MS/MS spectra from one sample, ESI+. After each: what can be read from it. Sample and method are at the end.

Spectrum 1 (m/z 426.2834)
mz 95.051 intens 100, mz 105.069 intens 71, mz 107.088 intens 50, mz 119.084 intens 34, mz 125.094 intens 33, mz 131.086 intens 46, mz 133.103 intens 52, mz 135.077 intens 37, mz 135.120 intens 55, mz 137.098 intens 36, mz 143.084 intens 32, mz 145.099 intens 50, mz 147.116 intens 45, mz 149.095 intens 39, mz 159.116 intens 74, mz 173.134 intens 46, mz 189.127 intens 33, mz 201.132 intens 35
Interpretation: The ion is C23H40NO6+. Some main peaks are unassigned, so the spectrum may be mixed. Retention 3.6 min.

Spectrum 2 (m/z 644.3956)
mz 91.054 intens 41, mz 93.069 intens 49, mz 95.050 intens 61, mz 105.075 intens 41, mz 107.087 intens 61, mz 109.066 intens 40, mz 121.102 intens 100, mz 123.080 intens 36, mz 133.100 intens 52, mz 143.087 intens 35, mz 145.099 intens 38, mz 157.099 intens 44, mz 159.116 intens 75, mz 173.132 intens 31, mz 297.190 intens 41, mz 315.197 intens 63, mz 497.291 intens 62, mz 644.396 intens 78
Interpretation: Tentative composition C33H58NO11+. Confidence 0.79. Retention 3.6 min.
Assigned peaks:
- 91.054 C7H7+
- 93.069 C7H9+
- 123.080 C8H11O+
- 173.132 C13H17+
- 297.190 C13H29O7+
- 315.197 C23H25N+•
- 497.291 C30H41O6+ loss of C3H17NO5
- 644.396 C33H58NO11+ precursor

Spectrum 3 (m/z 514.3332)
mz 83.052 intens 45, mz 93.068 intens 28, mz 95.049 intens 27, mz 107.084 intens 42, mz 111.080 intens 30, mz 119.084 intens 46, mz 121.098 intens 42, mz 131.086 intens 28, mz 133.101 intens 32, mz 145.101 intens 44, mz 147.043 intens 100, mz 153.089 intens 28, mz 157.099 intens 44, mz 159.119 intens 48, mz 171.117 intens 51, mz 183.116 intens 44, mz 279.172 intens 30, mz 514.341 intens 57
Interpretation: By mass alone: 171.117 C13H15+, 107.084 C8H11+, 95.049 C6H7O+. No confident formula. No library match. Retention 3.6 min.

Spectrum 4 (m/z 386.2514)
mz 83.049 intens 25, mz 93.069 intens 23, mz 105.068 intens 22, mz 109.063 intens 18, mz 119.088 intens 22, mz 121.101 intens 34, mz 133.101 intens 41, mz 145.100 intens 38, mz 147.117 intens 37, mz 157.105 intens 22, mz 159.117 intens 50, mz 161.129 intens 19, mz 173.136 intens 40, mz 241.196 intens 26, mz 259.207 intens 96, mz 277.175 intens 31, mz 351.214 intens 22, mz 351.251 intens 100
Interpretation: Tentative composition C20H36NO6+. Retention 3.7 min.

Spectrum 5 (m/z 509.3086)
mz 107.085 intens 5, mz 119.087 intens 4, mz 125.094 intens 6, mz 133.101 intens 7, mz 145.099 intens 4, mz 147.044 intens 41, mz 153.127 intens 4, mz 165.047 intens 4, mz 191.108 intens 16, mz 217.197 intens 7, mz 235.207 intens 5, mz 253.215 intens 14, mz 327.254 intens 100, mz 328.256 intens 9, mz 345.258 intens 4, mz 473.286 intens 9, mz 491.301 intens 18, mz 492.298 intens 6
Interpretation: Tentative composition C28H45O8+. Another ion of the same compound would help confirm this. Confidence 0.81. Retention 3.7 min.
Assigned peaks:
- 107.085 C8H11+
- 147.044 C9H7O2+
- 153.127 C10H17O+
- 253.215 C16H29O2+
- 327.254 C19H35O4+ loss of C9H10O4
- 345.258 C26H33+ loss of C2H12O8
- 473.286 C28H41O6+ loss of 2 H2O
- 491.301 C28H43O7+ loss of H2O

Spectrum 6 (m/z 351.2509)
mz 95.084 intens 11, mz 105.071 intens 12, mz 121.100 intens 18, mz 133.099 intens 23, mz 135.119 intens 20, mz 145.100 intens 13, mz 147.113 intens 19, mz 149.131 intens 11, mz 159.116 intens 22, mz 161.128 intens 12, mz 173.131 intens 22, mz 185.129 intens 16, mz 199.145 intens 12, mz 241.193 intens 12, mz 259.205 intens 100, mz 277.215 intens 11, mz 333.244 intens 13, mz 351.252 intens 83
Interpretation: A weak lead: MG 18:4, C21H34O4, [M+H]+. Confidence 0.50. Retention 3.8 min.
Assigned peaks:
- 149.131 C11H17+
- 173.131 C13H17+ loss of C8H18O4
- 259.205 C18H27O+ loss of C3H8O3
- 277.215 C18H29O2+ loss of C3H6O2
- 351.252 C21H35O4+ precursor

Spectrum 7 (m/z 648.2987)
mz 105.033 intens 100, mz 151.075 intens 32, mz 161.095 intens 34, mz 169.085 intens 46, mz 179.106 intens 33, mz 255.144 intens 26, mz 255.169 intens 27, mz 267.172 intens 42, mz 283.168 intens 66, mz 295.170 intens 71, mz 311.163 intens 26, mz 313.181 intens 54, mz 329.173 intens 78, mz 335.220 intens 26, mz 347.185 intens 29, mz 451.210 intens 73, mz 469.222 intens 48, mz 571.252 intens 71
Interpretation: Tentative composition C33H46NO12+. Confidence 0.79. Retention 3.8 min.
Assigned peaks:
- 105.033 C7H5O+
- 151.075 C9H11O2+
- 161.095 C11H13O+
- 169.085 C9H13O3+
- 179.106 C11H15O2+
- 255.144 C10H23O7+
- 267.172 C19H23O+
- 283.168 C19H23O2+
- 295.170 C20H23O2+
- 311.163 C20H23O3+
- 313.181 C20H25O3+
- 329.173 C20H25O4+
- 335.220 C20H31O4+
- 347.185 C20H27O5+
- 451.210 C27H31O6+ loss of C6H15NO6
- 469.222 C27H33O7+ loss of C6H13NO5
- 571.252 C31H39O10+ loss of C2H7NO2
Possible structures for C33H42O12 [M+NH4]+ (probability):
- CC(=O)OC1CC2(O)C(OC(=O)c3ccccc3)C3C4(OC(C)=O)COC4CC(O)C3(C)C(O)C(OC(C)=O)C(=C1C)C2(C)C: 0.19
- Trigonosin D, C=C(C)C1(OC(=O)c2ccccc2)C(OC(C)=O)C(C)C2(O)C(C(OC(C)=O)C3(C)OC4(C(O)C(C)CC24)C3O)C1OC(C)=O: 0.07
- not listed: 0.74

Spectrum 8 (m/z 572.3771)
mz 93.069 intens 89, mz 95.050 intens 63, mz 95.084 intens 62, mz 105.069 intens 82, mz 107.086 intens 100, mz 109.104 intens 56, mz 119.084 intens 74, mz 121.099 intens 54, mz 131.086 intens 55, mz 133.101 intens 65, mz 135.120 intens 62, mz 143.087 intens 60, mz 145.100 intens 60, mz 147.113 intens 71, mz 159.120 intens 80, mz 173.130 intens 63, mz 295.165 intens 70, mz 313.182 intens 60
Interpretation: Tentative composition C30H54NO9+. A better scan would help confirm this. Retention 3.8 min.

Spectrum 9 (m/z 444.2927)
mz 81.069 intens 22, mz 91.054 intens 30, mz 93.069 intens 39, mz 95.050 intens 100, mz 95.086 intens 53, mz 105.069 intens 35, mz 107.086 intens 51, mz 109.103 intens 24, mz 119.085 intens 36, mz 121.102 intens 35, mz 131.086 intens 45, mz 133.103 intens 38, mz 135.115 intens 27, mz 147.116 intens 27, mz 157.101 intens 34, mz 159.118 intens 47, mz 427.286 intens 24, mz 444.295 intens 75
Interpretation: Ion C23H42NO7+, likely [M+NH4]+ of C23H38O7; structure open. Confidence 0.87. Retention 3.9 min.
Assigned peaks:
- 81.069 C6H9+
- 91.054 C7H7+
- 93.069 C7H9+
- 95.050 C6H7O+
- 95.086 C7H11+
- 105.069 C8H9+
- 119.085 C9H11+
- 131.086 C10H11+
- 157.101 C12H13+
- 444.295 C23H42NO7+ precursor

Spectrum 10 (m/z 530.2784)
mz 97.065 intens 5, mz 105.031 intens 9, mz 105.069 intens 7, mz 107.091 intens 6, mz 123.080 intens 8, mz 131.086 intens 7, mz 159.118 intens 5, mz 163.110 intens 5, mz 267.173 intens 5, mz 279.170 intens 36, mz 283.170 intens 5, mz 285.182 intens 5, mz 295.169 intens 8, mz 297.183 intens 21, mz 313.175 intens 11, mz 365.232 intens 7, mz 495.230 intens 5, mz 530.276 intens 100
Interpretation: By mass alone: 131.086 C10H11+, 105.069 C8H9+, 97.065 C6H9O+. No confident formula. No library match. Retention 3.9 min.

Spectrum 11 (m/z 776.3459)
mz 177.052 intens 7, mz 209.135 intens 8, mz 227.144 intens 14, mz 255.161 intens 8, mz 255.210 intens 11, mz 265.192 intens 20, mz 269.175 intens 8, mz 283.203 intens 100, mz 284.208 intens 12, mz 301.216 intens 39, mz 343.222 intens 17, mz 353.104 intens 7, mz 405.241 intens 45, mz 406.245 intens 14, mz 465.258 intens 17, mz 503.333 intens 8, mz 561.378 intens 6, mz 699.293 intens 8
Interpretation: Tentative composition C39H54NO15+. A better scan would help confirm this. Some main peaks are unassigned, so the spectrum may be mixed. Retention 3.9 min.

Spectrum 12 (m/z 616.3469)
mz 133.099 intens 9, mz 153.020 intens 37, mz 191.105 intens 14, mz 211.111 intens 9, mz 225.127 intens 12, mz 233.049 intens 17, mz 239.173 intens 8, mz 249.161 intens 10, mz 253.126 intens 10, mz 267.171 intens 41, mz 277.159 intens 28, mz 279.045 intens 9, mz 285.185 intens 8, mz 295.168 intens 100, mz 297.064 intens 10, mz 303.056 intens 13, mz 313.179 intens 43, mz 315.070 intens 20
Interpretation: Tentative composition C34H50NO9+. A better scan would help confirm this. Confidence 0.75. Retention 3.9 min.
Assigned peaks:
- 191.105 C12H15O2+
- 211.111 C15H15O+
- 225.127 C16H17O+
- 277.159 C20H21O+
- 285.185 C19H25O2+
- 295.168 C20H23O2+
- 313.179 C20H25O3+
- 315.070 C13H15O9+

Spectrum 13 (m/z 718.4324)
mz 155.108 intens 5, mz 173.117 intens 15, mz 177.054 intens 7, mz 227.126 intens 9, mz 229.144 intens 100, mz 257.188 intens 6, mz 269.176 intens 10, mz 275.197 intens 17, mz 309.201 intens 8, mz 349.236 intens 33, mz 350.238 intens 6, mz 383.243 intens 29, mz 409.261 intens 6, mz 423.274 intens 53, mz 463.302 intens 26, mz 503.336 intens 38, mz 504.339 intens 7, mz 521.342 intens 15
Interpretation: Tentative composition C36H64NO13+. Confidence 0.72. Retention 4.0 min.
Assigned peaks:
- 173.117 C9H17O3+
- 177.054 C10H9O3+
- 227.126 C12H19O4+
- 229.144 C15H19NO+•
- 257.188 C18H25O+
- 269.176 C15H25O4+
- 349.236 C21H33O4+
- 383.243 C21H35O6+
- 423.274 C24H39O6+
- 463.302 C27H43O6+

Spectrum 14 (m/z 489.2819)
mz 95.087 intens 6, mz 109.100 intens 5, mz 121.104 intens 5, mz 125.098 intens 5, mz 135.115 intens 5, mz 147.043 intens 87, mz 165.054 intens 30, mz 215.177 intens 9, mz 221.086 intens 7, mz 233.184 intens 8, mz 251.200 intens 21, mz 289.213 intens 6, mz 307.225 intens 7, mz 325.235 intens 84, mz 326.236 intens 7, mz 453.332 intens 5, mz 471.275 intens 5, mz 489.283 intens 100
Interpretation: Tentative composition C28H41O7+. A better scan would help confirm this. Confidence 0.70. Retention 4.0 min.
Assigned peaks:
- 147.043 C9H7O2+
- 165.054 C9H9O3+
- 251.200 C16H27O2+
- 307.225 C19H31O3+ loss of C9H10O4
- 325.235 C19H33O4+ loss of C9H8O3
- 471.275 C28H39O6+ loss of H2O
- 489.283 C28H41O7+ precursor

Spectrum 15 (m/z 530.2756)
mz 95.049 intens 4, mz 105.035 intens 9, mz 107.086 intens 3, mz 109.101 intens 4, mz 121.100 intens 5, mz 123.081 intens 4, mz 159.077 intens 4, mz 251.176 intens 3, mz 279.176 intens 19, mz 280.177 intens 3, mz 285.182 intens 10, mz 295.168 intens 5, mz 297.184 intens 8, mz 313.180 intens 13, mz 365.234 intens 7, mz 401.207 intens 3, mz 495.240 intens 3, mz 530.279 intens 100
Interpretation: Neutral losses: H2O + NH3 to 495.240. By mass alone: 109.101 C8H13+, 107.086 C8H11+. No confident formula. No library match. Retention 4.0 min.

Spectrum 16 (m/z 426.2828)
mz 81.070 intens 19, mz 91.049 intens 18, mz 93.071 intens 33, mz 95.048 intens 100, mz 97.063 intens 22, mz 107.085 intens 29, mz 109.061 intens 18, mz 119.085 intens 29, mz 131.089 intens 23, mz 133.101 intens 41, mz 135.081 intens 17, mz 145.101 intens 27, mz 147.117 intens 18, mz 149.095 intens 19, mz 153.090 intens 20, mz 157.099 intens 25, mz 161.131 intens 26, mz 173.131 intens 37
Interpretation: The ion is C23H40NO6+. Retention 4.1 min.

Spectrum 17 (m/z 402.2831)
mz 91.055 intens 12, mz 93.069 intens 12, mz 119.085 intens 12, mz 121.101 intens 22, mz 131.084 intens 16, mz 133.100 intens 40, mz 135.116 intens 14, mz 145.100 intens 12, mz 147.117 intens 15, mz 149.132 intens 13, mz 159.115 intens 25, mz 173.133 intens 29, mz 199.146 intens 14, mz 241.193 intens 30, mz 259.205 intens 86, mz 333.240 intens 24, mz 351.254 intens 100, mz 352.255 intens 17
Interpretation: Ion C21H40NO6+, likely [M+NH4]+ of C21H36O6; structure open. Retention 4.1 min.

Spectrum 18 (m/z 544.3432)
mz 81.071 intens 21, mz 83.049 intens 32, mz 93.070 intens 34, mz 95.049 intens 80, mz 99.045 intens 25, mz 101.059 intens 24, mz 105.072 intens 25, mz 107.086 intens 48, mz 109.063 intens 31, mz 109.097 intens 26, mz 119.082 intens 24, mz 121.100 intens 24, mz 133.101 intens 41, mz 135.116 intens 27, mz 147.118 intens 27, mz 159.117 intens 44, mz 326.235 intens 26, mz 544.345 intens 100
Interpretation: By mass alone: 107.086 C8H11+, 93.070 C7H9+, 83.049 C5H7O+. No confident formula. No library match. Retention 4.1 min.

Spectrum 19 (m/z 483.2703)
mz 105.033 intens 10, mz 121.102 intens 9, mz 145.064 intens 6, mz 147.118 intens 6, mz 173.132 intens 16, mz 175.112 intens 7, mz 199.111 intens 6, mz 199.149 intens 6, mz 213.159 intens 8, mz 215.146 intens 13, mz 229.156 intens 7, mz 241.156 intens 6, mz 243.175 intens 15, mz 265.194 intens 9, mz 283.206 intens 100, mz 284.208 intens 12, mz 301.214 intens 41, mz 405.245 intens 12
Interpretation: By mass alone: 173.132 C13H17+. No confident formula. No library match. Retention 4.1 min.

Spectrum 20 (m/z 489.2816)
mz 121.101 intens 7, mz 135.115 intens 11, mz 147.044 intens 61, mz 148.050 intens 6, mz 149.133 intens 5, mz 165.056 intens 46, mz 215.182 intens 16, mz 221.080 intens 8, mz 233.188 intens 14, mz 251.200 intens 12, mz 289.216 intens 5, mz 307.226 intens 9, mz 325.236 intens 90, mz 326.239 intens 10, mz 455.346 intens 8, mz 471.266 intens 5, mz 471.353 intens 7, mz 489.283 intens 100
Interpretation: By mass alone: 149.133 C11H17+. No confident formula. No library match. Retention 4.1 min.

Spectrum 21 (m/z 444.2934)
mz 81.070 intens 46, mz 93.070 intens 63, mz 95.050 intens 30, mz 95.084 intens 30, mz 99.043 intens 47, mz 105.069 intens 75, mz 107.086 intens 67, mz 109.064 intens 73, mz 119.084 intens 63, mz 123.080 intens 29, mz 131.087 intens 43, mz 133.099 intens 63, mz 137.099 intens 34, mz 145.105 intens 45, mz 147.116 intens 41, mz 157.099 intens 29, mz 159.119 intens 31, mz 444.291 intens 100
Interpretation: By mass alone: 105.069 C8H9+, 95.050 C6H7O+, 93.070 C7H9+, 81.070 C6H9+. No confident formula. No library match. Retention 4.2 min.

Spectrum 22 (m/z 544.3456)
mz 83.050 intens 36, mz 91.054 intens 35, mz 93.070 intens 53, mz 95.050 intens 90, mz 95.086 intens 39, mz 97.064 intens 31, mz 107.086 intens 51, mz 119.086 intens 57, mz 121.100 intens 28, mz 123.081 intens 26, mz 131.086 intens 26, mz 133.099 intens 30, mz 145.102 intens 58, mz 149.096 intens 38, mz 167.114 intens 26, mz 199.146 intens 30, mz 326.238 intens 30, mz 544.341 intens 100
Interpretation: By mass alone: 131.086 C10H11+, 123.081 C8H11O+, 119.086 C9H11+, 107.086 C8H11+, 95.086 C7H11+, 93.070 C7H9+, 91.054 C7H7+, 83.050 C5H7O+. Commonly read as 91.054 (benzyl or tropylium), though other structures fit. No confident formula. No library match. Retention 4.2 min.

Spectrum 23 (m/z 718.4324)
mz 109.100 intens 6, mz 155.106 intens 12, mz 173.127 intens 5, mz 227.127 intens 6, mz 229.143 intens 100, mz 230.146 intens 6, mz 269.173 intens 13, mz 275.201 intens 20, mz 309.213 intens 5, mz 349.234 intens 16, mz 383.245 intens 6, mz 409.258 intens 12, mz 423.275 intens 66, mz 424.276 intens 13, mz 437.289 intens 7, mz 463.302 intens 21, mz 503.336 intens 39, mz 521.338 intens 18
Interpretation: Tentative composition C36H64NO13+. Confidence 0.72. Retention 4.2 min.
Assigned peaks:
- 109.100 C8H13+
- 155.106 C9H15O2+
- 227.127 C12H19O4+
- 229.143 C12H21O4+
- 269.173 C15H25O4+
- 275.201 C18H27O2+
- 349.234 C21H33O4+
- 409.258 C23H37O6+
- 423.275 C24H39O6+
- 437.289 C25H41O6+
- 463.302 C27H43O6+

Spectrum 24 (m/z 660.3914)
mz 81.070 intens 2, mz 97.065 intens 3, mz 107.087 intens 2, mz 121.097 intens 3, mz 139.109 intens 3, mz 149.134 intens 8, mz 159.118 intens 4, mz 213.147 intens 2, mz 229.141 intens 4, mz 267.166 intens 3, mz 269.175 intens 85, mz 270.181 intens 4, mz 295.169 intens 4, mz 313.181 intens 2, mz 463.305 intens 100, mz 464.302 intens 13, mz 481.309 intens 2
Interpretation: Ion C33H58NO12+, likely [M+NH4]+ of C33H54O12; structure open. Confidence 0.81. Retention 4.3 min.
Assigned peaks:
- 269.175 C15H25O4+
- 295.169 C20H23O2+
- 463.305 C27H43O6+ loss of C6H15NO6
- 464.302 C26H42NO6+ loss of C7H16O6

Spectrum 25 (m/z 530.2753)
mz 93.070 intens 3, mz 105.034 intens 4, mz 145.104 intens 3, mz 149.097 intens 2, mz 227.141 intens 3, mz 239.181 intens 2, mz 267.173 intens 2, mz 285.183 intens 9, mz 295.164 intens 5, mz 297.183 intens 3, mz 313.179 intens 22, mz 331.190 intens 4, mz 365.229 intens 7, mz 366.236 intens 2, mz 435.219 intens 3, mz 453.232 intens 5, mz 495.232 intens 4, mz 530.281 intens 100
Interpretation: By mass alone: 93.070 C7H9+. No confident formula. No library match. Retention 4.3 min.

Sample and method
Source given for the study: eudicotyledons
Instrument: Maxis II q-TOF
Preparation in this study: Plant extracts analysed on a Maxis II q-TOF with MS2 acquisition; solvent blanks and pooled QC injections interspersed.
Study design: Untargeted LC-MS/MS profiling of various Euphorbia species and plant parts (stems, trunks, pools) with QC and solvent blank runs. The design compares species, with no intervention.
Dataset: Various plant parts
MassIVE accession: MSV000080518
